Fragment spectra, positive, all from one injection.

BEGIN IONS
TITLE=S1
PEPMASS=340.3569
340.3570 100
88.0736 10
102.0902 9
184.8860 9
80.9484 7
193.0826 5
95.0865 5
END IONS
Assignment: Likely formula C22H45NO ([M+H]+, ion C22H46NO+). A better scan would help confirm this. Confidence 0.70. Observed at 10.3 min.
Possible structures for C22H45NO [M+H]+ (probability): Docosanamide, CCCCCCCCCCCCCCCCCCCCCC(N)=O 29%; 4-octadecylmorpholine, CCCCCCCCCCCCCCCCCCN1CCOCC1 24%; 4-(16-methylheptadecyl)morpholine, CC(C)CCCCCCCCCCCCCCCN1CCOCC1 6%; none of these 41%
Peak formulas, by exact mass: 340.3570: precursor; 102.0902: C5H12NO+; 95.0865: C7H11+; 88.0736: C4H10NO+

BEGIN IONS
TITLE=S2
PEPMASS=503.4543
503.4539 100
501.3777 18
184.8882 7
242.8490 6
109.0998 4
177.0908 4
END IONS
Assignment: Composition C30H60N2NaO2+; not identified further. Another ion of the same compound would help confirm this. Observed at 10.6 min.

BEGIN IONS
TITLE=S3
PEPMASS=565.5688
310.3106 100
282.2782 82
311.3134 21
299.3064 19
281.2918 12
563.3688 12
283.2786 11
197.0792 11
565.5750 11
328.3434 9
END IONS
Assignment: [M+H]+ of C36H72N2O2; a weak lead is N-[2-(hexadecanoylamino)ethyl]octadecanamide, CCCCCCCCCCCCCCCCCC(=O)NCCNC(=O)CCCCCCCCCCCCCCC or something close to it. Confidence 0.52. Observed at 10.9 min.
Possible structures for C36H72N2O2 [M+H]+ (probability): N-[2-(hexadecanoylamino)ethyl]octadecanamide, CCCCCCCCCCCCCCCCCC(=O)NCCNC(=O)CCCCCCCCCCCCCCC 42%; none of these 58%
Peak formulas, by exact mass: 310.3106: C20H40NO+; 299.3064: C18H39N2O+; 282.2782: C18H36NO+; 281.2918: C18H37N2+

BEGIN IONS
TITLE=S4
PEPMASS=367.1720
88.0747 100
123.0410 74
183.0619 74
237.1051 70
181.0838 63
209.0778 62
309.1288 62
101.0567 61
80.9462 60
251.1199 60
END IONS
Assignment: Tentative composition C17H28NaO7+. This spectrum alone may not be enough to confirm it. Observed at 11.0 min.

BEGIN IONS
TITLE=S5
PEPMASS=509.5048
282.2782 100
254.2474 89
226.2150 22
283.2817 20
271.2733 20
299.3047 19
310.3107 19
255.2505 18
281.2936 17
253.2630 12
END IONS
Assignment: [M+H]+ of C32H64N2O2; a weak lead is N-[2-(tetradecanoylamino)ethyl]hexadecanamide, CCCCCCCCCCCCCCCC(=O)NCCNC(=O)CCCCCCCCCCCCC or something close to it. Confidence 0.50. Observed at 11.2 min.
Possible structures for C32H64N2O2 [M+H]+ (probability): N-[2-(tetradecanoylamino)ethyl]hexadecanamide, CCCCCCCCCCCCCCCC(=O)NCCNC(=O)CCCCCCCCCCCCC 50%; none of these 50%
Peak formulas, by exact mass: 310.3107: C20H40NO+; 299.3047: C18H39N2O+; 282.2782: C18H36NO+; 281.2936: C18H37N2+; 271.2733: C16H35N2O+; 254.2474: C16H32NO+; 253.2630: C16H33N2+; 226.2150: C14H28NO+

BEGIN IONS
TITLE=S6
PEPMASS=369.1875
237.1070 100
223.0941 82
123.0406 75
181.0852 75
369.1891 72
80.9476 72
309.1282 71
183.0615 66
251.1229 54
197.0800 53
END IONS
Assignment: Tentative composition C19H29O7+. This spectrum alone may not be enough to confirm it. Observed at 11.7 min.

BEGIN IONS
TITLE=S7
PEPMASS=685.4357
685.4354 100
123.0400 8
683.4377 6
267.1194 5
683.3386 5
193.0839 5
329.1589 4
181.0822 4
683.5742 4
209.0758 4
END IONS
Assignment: Tentative composition C42H63NaO4P+. Another ion of the same compound would help confirm this. Observed at 11.8 min.

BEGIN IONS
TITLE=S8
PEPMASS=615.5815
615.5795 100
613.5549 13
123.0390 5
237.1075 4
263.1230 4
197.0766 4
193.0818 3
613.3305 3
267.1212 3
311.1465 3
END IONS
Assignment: Tentative composition C38H76N2NaO2+. Another ion of the same compound would help confirm this. Observed at 11.8 min.

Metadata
Species: Homo sapiens
Acquired on: maXis
Preparation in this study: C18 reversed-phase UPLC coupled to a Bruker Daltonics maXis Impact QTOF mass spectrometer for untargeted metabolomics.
Method: C18 RP-UPLC, Bruker maXis Impact
Title: ONR Fecal match - ONR Plasma match
Tags: human feces, human plasma
